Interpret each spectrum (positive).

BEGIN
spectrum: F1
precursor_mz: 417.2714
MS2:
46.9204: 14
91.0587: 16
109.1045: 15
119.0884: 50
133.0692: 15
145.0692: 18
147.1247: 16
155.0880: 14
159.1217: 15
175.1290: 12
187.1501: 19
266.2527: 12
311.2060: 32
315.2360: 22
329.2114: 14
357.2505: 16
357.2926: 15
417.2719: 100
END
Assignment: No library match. No formula scored well. Losses from the precursor: C2H4O2 to 357.2505. Small ions: 147.1247 C5H15N4O+. RT = 9.1 min

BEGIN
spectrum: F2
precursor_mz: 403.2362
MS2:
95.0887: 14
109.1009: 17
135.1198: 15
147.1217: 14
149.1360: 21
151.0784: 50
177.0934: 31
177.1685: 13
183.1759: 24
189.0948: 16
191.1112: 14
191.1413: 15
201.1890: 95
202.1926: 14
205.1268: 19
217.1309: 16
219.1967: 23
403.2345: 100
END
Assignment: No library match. No formula scored well. RT = 9.9 min

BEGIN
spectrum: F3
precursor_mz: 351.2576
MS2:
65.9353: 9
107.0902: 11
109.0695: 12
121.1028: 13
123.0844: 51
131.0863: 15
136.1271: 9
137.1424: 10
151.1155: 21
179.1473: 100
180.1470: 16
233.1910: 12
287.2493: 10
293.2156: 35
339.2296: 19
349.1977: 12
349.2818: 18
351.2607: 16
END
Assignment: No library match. No formula scored well. Small ions: 121.1028 C9H13+. RT = 10.5 min

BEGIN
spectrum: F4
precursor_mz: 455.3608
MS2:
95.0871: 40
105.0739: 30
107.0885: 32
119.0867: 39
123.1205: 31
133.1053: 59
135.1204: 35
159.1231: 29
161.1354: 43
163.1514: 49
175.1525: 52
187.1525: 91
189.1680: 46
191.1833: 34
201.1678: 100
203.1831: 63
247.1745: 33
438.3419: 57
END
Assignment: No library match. No formula scored well. Small ions: 95.0871 C7H11+. RT = 11.0 min

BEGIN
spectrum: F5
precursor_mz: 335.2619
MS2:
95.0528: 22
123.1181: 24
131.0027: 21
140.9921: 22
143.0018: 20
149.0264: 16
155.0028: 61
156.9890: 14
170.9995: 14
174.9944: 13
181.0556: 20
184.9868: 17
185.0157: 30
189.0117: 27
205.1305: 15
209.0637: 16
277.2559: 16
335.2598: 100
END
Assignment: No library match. No formula scored well. Small ions: 123.1181 C9H15+. RT = 12.2 min

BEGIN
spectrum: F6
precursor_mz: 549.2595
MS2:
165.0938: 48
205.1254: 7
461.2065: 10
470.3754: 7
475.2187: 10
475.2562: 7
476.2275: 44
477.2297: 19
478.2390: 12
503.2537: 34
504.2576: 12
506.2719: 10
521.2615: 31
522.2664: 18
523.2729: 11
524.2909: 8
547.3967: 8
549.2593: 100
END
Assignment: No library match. Ranked ion formulas (unconfirmed): C28H41N2O7S+ (71% of fragment height). Losses from the precursor: CO to 521.2615, CH2O2 to 503.2537, C2H2O3 to 475.2562. RT = 12.5 min

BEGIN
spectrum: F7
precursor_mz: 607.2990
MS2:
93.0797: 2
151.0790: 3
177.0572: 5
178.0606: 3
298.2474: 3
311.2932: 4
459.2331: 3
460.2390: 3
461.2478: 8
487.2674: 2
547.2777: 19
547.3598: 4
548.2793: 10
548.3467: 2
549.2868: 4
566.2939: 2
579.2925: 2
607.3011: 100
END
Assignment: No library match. No formula scored well. Losses from the precursor: C2H4O2 to 547.2777. RT = 13.2 min

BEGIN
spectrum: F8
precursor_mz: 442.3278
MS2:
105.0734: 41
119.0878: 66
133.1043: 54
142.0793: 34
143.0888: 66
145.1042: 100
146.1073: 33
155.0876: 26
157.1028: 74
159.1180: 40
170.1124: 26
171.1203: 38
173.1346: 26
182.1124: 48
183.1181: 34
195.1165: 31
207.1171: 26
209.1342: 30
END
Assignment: Tentative composition C28H44NO3+. Much of the strong signal is not assigned to this ion. RT = 13.9 min

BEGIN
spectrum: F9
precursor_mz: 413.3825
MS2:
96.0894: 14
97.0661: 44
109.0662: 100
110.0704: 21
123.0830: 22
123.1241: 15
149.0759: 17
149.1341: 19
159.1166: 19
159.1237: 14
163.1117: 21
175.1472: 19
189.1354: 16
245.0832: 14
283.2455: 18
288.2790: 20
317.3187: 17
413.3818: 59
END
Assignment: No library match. No formula scored well. Small ions: 149.1341 C11H17+. RT = 15.3 min

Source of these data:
Organism or sample type: Homo sapiens
Acquired on: maXis
Study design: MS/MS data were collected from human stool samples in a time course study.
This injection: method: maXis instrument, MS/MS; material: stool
Title: Human Stool Study from Human Stool
